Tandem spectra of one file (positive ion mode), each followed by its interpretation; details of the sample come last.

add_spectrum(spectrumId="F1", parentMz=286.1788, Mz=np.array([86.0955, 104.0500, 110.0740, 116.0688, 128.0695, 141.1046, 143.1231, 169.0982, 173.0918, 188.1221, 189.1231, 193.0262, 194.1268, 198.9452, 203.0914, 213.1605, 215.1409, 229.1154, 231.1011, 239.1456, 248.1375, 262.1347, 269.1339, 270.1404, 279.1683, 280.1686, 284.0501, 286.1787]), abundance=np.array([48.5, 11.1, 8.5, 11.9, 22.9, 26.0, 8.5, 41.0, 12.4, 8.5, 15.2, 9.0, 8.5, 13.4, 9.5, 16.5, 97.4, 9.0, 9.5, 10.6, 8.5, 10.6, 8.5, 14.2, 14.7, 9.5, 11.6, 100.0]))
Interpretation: Tentatively Ala-Pro-Val, CC(N)C(=O)N1CCCC1C(=O)NC(C(=O)O)C(C)C or a related isomer (C13H23N3O4, [M+H]+). This scan alone may not settle the call. RT = 1.7 min.
Peak assignments: 86.0955 = C5H12N+; 104.0500 = C7H6N+; 128.0695 = C6H10NO2+; 169.0982 = C8H13N2O2+; 173.0918 = C7H13N2O3+; 189.1231 = C8H17N2O3+ loss of C5H7NO; 213.1605 = C11H21N2O2+ loss of C2H3NO2; 215.1409 = C10H19N2O3+ loss of C3H5NO; 286.1787 = C13H24N3O4+ precursor
Chance of each structure for C13H23N3O4 [M+H]+: Ala-Pro-Val, CC(N)C(=O)N1CCCC1C(=O)NC(C(=O)O)C(C)C 50%; other 50%

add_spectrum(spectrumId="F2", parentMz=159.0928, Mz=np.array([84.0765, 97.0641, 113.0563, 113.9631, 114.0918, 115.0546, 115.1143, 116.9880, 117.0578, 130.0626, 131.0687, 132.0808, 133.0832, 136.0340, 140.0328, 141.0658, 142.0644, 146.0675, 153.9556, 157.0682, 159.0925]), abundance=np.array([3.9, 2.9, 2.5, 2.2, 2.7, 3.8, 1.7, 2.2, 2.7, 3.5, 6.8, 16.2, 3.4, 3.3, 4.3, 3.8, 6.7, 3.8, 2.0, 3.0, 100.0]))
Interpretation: C10H11N2+; most likely C10H10N2 as [M+H]+. No structure assigned. RT = 1.8 min

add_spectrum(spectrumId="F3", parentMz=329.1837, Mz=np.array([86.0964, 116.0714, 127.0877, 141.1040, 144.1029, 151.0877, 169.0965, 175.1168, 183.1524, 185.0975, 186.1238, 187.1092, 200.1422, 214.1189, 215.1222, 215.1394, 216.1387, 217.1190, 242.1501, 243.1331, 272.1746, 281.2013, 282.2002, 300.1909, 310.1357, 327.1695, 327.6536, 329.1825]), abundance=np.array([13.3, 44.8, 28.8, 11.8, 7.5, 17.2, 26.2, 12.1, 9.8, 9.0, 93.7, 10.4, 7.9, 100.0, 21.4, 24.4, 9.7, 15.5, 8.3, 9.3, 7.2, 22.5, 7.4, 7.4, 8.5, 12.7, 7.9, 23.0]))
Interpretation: C14H25N4O5+; most likely C14H24N4O5 as [M+H]+. No structure assigned. This scan alone may not settle the call. RT = 1.8 min.
Peak assignments: 86.0964 = C5H12N+; 116.0714 = C5H10NO2+; 127.0877 = C6H11N2O+; 141.1040 = C7H13N2O+; 144.1029 = C7H14NO2+; 151.0877 = C8H11N2O+; 169.0965 = C8H13N2O2+; 186.1238 = C8H16N3O2+; 187.1092 = C8H15N2O3+; 214.1189 = C9H16N3O3+; 215.1394 = C10H19N2O3+; 217.1190 = C9H17N2O4+; 242.1501 = C11H20N3O3+ loss of C3H5NO2; 243.1331 = C11H19N2O4+ loss of C3H6N2O; 329.1825 = C14H25N4O5+ precursor

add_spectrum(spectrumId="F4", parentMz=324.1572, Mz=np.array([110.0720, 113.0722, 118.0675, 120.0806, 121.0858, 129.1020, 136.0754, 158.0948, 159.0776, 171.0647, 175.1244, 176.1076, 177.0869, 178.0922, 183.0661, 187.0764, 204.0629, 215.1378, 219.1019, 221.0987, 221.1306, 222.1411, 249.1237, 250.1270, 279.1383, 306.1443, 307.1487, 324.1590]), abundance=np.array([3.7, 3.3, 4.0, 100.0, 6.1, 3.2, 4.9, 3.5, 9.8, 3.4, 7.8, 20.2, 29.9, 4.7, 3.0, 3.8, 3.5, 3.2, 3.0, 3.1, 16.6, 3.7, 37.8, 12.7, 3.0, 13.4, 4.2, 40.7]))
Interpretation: Tentatively Phe-Thr-Gly, CC(O)C(NC(=O)C(N)Cc1ccccc1)C(=O)NCC(=O)O or a related isomer (C15H21N3O5, [M+H]+). RT = 1.7 min.
Peak assignments: 120.0806 = C8H10N+; 136.0754 = C8H10NO+; 159.0776 = C6H11N2O3+; 175.1244 = C11H15N2+; 176.1076 = C11H14NO+; 177.0869 = C6H13N2O4+; 221.1306 = C12H17N2O2+; 249.1237 = C13H17N2O3+ loss of C2H5NO2; 306.1443 = C15H20N3O4+ loss of H2O; 324.1590 = C15H22N3O5+ precursor
Chance of each structure for C15H21N3O5 [M+H]+: Phe-Thr-Gly, CC(O)C(NC(=O)C(N)Cc1ccccc1)C(=O)NCC(=O)O 51%; other 49%

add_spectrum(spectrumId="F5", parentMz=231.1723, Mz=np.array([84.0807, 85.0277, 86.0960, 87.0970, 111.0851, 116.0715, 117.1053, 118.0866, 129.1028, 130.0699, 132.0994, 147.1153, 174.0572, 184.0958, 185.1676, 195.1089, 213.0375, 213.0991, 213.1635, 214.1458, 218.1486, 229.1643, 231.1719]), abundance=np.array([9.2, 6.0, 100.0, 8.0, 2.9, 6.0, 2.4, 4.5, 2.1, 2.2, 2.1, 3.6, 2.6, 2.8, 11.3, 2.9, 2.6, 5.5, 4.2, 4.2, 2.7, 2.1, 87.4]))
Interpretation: [M+H]+ of C11H22N2O3; probably ValylIsoleucine, CCC(C)C(NC(=O)C(N)C(C)C)C(=O)O or a near isomer. Class: Carboxylic acids and derivatives. This scan alone may not settle the call. RT = 1.8 min.
Peak assignments: 84.0807 = C5H10N+; 85.0277 = C4H5O2+; 86.0960 = C5H12N+; 116.0715 = C5H10NO2+; 118.0866 = C5H12NO2+; 214.1458 = C11H20NO3+ loss of NH3; 231.1719 = C11H23N2O3+ precursor

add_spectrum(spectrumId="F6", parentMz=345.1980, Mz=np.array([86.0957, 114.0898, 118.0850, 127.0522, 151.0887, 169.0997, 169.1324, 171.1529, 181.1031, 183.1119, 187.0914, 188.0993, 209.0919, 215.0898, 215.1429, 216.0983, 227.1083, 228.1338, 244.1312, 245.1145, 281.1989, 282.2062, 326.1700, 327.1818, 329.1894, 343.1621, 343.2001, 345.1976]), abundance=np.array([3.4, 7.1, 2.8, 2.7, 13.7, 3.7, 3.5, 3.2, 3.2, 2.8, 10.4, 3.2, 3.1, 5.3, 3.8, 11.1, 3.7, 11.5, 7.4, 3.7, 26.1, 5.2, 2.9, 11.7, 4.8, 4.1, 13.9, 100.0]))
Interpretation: Fragments with one fitting formula: 118.0850 C5H12NO2+, 86.0957 C5H12N+. No confident formula. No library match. RT = 1.7 min

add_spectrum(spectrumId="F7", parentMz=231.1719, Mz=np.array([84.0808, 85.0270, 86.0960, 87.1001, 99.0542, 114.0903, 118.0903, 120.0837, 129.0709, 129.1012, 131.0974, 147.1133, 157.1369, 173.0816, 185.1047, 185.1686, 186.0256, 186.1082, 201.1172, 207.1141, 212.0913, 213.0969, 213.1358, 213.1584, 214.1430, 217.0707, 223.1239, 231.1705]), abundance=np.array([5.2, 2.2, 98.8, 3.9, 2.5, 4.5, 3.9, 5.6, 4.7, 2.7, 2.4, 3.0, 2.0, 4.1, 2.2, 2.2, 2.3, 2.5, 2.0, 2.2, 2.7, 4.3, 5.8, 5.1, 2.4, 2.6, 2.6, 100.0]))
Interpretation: C11H23N2O3+; most likely C11H22N2O3 as [M+H]+. No structure assigned. Class: Carboxylic acids and derivatives. RT = 1.7 min.
Peak assignments: 84.0808 = C5H10N+; 86.0960 = C5H12N+; 114.0903 = C6H12NO+; 213.1584 = C11H21N2O2+ loss of H2O; 231.1705 = C11H23N2O3+ precursor
Chance of each structure for C11H22N2O3 [M+H]+: CCCCNCC(=O)NC(C(=O)O)C(C)C 6%; Leucylvaline, CC(C)CC(N)C(=O)NC(C(=O)O)C(C)C 4%; other 90%

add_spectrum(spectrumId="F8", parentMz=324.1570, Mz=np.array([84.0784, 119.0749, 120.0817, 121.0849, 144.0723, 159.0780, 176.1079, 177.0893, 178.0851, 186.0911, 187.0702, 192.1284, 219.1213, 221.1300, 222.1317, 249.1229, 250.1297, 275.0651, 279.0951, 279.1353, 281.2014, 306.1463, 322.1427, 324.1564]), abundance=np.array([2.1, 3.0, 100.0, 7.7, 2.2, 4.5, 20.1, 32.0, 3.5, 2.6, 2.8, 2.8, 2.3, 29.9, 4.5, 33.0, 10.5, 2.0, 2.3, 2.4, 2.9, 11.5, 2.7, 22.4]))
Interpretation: Tentatively Phe-Thr-Gly, CC(O)C(NC(=O)C(N)Cc1ccccc1)C(=O)NCC(=O)O or a related isomer (C15H21N3O5, [M+H]+). RT = 1.7 min.
Peak assignments: 120.0817 = C8H10N+; 159.0780 = C6H11N2O3+; 176.1079 = C11H14NO+; 177.0893 = C6H13N2O4+; 221.1300 = C12H17N2O2+; 249.1229 = C13H17N2O3+ loss of C2H5NO2; 306.1463 = C15H20N3O4+ loss of H2O; 324.1564 = C15H22N3O5+ precursor
Chance of each structure for C15H21N3O5 [M+H]+: Phe-Thr-Gly, CC(O)C(NC(=O)C(N)Cc1ccccc1)C(=O)NCC(=O)O 52%; other 48%

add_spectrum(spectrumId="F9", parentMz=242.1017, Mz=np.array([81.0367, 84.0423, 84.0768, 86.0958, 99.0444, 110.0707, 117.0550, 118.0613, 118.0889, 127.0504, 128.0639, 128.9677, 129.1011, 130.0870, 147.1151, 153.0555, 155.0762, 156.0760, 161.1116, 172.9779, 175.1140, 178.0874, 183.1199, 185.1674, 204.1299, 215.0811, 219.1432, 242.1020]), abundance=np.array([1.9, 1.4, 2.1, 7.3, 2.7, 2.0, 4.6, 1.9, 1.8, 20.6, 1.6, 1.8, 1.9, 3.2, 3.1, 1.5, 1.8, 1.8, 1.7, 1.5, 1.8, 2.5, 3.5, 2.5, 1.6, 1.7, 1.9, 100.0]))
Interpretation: Best ion formula, uncertain: C11H16NO5+. This scan alone may not settle the call. RT = 1.7 min

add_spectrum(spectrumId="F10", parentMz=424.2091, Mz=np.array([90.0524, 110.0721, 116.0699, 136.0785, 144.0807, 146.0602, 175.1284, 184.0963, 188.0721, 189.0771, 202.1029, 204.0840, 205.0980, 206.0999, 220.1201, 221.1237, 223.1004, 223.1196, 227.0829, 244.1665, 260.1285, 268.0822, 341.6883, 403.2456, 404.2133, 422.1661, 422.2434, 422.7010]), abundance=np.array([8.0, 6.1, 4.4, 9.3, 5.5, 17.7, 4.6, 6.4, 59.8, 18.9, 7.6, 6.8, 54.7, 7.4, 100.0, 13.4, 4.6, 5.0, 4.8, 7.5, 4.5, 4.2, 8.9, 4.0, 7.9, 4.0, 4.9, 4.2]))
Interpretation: Best ion formula, uncertain: C18H31N3NaO7+. This ion alone may not settle the call. RT = 1.8 min.
Peak assignments: 110.0721 = C5H8N3+; 116.0699 = C5H10NO2+; 146.0602 = C9H8NO+; 188.0721 = C11H10NO2+; 204.0840 = C6H15NNaO5+; 220.1201 = C9H18NO5+

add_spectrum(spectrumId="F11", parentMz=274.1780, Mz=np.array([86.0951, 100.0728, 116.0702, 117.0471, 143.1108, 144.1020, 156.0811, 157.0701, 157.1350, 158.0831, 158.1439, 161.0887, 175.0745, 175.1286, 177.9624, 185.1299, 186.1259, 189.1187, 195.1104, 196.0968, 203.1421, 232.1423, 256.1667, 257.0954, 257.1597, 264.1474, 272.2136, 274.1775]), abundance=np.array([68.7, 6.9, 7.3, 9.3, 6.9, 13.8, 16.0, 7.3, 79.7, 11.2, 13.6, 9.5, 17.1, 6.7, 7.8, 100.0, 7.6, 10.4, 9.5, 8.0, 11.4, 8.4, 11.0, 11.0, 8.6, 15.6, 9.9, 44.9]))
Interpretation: C12H24N3O4+; most likely C12H23N3O4 as [M+H]+. No structure assigned. RT = 1.7 min.
Peak assignments: 86.0951 = C5H12N+; 116.0702 = C5H10NO2+; 144.1020 = C7H14NO2+; 156.0811 = C11H10N+; 157.1350 = C8H17N2O+; 158.0831 = C7H12NO3+; 185.1299 = C9H17N2O2+ loss of C3H7NO2; 196.0968 = C10H14NO3+ loss of C2H10N2O; 256.1667 = C12H22N3O3+ loss of H2O; 274.1775 = C12H24N3O4+ precursor
Chance of each structure for C12H23N3O4 [M+H]+: Ala-Leu-Ala, CC(C)CC(NC(=O)C(C)N)C(=O)NC(C)C(=O)O 22%; Leu-Ala-Ala, CC(C)CC(N)C(=O)NC(C)C(=O)NC(C)C(=O)O 20%; Ile-Ala-Ala, CCC(C)C(N)C(=O)NC(C)C(=O)NC(C)C(=O)O 12%; Ala-Ile-Ala, CCC(C)C(NC(=O)C(C)N)C(=O)NC(C)C(=O)O 6%; other 40%

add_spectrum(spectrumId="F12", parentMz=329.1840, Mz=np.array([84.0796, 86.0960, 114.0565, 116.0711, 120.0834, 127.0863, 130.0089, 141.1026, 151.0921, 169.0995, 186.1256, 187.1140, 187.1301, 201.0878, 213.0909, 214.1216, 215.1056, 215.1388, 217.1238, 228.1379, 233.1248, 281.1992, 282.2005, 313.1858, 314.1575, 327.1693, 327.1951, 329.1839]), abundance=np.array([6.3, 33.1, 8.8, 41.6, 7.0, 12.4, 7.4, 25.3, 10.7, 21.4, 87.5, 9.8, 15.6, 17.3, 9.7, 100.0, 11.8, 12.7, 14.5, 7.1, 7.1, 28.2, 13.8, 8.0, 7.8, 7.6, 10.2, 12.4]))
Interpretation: C14H25N4O5+; most likely C14H24N4O5 as [M+H]+. No structure assigned. RT = 1.8 min.
Peak assignments: 84.0796 = C5H10N+; 86.0960 = C5H12N+; 114.0565 = C5H8NO2+; 116.0711 = C5H10NO2+; 127.0863 = C6H11N2O+; 141.1026 = C7H13N2O+; 169.0995 = C8H13N2O2+; 201.0878 = C8H13N2O4+; 215.1388 = C10H19N2O3+; 233.1248 = C8H17N4O4+ loss of C6H8O; 329.1839 = C14H25N4O5+ precursor
Chance of each structure for C14H24N4O5 [M+H]+: Asn-Val-Pro, CC(C)C(NC(=O)C(N)CC(N)=O)C(=O)N1CCCC1C(=O)O 19%; other 81%

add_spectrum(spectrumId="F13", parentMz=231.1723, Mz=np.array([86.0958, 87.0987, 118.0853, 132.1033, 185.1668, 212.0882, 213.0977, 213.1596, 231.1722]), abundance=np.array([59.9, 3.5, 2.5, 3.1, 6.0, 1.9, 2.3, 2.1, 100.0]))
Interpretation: C11H23N2O3+; most likely C11H22N2O3 as [M+H]+. No structure assigned. Class: Carboxylic acids and derivatives. RT = 1.8 min.
Peak assignments: 86.0958 = C5H12N+; 118.0853 = C5H12NO2+; 132.1033 = C6H14NO2+ loss of C5H9NO; 185.1668 = C10H21N2O+ loss of CH2O2; 231.1722 = C11H23N2O3+ precursor
Chance of each structure for C11H22N2O3 [M+H]+: CCCCNCC(=O)NC(C(=O)O)C(C)C 30%; Leucylvaline, CC(C)CC(N)C(=O)NC(C(=O)O)C(C)C 12%; H-Ile-Val-OH, CCC(C)C(N)C(=O)NC(C(=O)O)C(C)C 7%; Valylleucine, CC(C)CC(NC(=O)C(N)C(C)C)C(=O)O 4%; other 47%

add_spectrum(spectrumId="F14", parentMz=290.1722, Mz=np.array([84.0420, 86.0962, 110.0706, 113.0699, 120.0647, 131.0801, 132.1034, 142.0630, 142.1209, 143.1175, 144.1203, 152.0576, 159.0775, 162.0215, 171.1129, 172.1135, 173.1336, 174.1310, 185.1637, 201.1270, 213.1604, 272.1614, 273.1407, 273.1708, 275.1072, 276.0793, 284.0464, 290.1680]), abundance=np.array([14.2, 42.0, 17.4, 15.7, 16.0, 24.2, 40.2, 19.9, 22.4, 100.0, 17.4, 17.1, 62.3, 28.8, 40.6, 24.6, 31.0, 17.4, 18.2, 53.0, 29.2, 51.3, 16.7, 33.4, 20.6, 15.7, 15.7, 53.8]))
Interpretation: Mass differences fit H2O to 272.1614. Tentative formulas, best first: C12H24N3O5+, score 0.87. The first would be C12H23N3O5 as [M+H]+. Assuming C12H24N3O5+: main product ions: 272.1614 C12H22N3O4+, 213.1604 C11H21N2O2+, 185.1637 C10H21N2O+, 171.1129 C8H15N2O2+, 159.0775 C6H11N2O3+, 152.0576 C4H10NO5+, 143.1175 C7H15N2O+, 132.1034 C6H14NO2+, 131.0801 C5H11N2O2+, 120.0647 C4H10NO3+, 113.0699 C5H9N2O+, 110.0706 C5H8N3+, 86.0962 C5H12N+. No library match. RT = 1.7 min

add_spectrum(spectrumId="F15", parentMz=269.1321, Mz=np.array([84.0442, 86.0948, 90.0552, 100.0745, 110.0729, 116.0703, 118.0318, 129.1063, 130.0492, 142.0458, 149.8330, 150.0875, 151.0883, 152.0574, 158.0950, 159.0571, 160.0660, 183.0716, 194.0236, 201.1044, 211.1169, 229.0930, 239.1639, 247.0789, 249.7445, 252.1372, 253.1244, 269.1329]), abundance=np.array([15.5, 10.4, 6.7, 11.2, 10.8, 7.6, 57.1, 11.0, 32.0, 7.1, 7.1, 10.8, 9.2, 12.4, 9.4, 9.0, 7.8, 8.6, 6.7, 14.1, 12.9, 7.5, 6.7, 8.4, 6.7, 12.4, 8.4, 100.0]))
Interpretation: Fragments with one fitting formula: 116.0703 C5H10NO2+, 90.0552 C3H8NO2+, 86.0948 C5H12N+. No confident formula. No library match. RT = 1.8 min

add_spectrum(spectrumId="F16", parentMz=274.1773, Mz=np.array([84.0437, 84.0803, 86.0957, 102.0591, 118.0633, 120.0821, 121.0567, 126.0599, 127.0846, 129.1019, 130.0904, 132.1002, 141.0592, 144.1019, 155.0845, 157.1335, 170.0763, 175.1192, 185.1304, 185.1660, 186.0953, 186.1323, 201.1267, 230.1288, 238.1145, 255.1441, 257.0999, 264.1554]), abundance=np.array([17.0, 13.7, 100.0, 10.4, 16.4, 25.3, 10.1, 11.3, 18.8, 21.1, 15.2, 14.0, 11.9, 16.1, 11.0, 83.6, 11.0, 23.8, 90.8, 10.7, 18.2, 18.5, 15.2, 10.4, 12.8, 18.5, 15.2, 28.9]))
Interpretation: C12H24N3O4+; most likely C12H23N3O4 as [M+H]+. No structure assigned. This scan alone may not settle the call. RT = 1.7 min.
Peak assignments: 84.0437 = C4H6NO+; 84.0803 = C5H10N+; 86.0957 = C5H12N+; 120.0821 = C8H10N+; 129.1019 = C6H13N2O+; 144.1019 = C7H14NO2+; 157.1335 = C8H17N2O+; 185.1304 = C9H17N2O2+ loss of C3H7NO2; 185.1660 = C10H21N2O+ loss of C2H3NO3
Chance of each structure for C12H23N3O4 [M+H]+: Ala-Leu-Ala, CC(C)CC(NC(=O)C(C)N)C(=O)NC(C)C(=O)O 16%; Leu-Ala-Ala, CC(C)CC(N)C(=O)NC(C)C(=O)NC(C)C(=O)O 9%; Ile-Ala-Ala, CCC(C)C(N)C(=O)NC(C)C(=O)NC(C)C(=O)O 6%; Ala-Ile-Ala, CCC(C)C(NC(=O)C(C)N)C(=O)NC(C)C(=O)O 3%; other 66%

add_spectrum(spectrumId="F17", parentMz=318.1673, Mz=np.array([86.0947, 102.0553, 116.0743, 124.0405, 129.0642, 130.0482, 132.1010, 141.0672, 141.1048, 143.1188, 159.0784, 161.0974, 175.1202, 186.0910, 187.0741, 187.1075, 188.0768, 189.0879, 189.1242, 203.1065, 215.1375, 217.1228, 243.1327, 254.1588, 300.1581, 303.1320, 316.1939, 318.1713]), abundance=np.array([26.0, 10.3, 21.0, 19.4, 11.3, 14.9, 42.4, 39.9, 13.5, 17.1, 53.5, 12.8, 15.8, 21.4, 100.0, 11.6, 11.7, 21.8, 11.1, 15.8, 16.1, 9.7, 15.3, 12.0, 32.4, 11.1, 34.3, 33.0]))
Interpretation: C13H24N3O6+; most likely C13H23N3O6 as [M+H]+. No structure assigned. This scan alone may not settle the call. RT = 1.8 min.
Peak assignments: 102.0553 = C4H8NO2+; 124.0405 = C6H6NO2+; 132.1010 = C6H14NO2+; 141.0672 = C6H9N2O2+; 143.1188 = C7H15N2O+; 159.0784 = C6H11N2O3+; 161.0974 = C11H13O+; 186.0910 = C12H12NO+; 187.1075 = C8H15N2O3+; 189.0879 = C7H13N2O4+; 189.1242 = C8H17N2O3+; 215.1375 = C10H19N2O3+; 243.1327 = C11H19N2O4+ loss of C2H5NO2; 300.1581 = C13H22N3O5+ loss of H2O

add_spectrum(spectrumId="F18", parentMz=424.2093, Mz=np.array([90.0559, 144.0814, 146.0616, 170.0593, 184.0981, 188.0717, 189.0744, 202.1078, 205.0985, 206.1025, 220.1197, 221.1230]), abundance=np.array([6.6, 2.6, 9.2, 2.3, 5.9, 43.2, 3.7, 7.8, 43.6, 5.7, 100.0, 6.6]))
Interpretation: Best ion formula, uncertain: C18H31N3NaO7+. This ion alone may not settle the call. RT = 1.8 min.
Peak assignments: 90.0559 = C3H8NO2+; 146.0616 = C9H8NO+; 184.0981 = C9H14NO3+; 188.0717 = C11H10NO2+; 220.1197 = C9H18NO5+

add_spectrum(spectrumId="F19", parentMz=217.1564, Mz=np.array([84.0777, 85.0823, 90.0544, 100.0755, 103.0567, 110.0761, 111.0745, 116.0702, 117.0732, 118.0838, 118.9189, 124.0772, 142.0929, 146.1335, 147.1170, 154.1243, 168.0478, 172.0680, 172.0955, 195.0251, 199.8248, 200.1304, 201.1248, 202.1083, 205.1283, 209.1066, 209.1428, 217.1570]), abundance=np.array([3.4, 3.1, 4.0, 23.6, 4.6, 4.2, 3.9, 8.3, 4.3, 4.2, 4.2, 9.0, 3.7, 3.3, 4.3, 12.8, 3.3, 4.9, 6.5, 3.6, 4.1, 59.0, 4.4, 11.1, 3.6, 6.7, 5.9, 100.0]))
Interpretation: C10H21N2O3+; most likely C10H20N2O3 as [M+H]+. No structure assigned. RT = 1.7 min.
Peak assignments: 90.0544 = C3H8NO2+; 100.0755 = C5H10NO+; 116.0702 = C5H10NO2+; 124.0772 = C7H10NO+ loss of C3H11NO2; 154.1243 = C9H16NO+ loss of CH5NO2; 172.0955 = C8H14NO3+ loss of C2H7N; 200.1304 = C10H18NO3+ loss of NH3; 201.1248 = C9H17N2O3+ loss of CH4; 217.1570 = C10H21N2O3+ precursor

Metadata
Source: Mus musculus
Acquired on: maXis
Preparation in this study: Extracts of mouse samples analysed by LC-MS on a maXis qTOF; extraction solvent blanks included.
Sample metadata: model: MUP-uPA
Dataset: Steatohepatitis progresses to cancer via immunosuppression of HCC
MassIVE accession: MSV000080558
